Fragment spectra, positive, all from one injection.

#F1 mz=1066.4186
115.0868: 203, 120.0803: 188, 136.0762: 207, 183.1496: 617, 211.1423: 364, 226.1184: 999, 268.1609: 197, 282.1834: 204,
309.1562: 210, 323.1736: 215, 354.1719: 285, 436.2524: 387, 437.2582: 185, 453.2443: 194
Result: Fragments with one fitting formula: 136.0762 C8H10NO+, 120.0803 C8H10N+, 115.0868 C5H11N2O+. tR 297 s.

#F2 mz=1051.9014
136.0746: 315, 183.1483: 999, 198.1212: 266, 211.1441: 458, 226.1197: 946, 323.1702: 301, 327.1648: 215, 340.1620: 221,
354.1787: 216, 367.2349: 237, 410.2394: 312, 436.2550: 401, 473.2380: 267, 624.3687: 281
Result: Unknown. tR 305 s.

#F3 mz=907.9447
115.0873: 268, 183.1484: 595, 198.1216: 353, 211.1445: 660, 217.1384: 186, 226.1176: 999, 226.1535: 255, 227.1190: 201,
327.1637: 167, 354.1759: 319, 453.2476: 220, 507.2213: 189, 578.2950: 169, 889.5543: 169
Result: Fragments with one fitting formula: 115.0873 C5H11N2O+. tR 306 s.

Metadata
Source: Homo sapiens
Mass spectrometer: maXis
Clinical group: healthy
Extract: methanol-water (4:1)
Method: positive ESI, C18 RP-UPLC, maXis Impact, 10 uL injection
Material: breast milk
Keywords: breast milk, GNPS, SEED CMI
Repository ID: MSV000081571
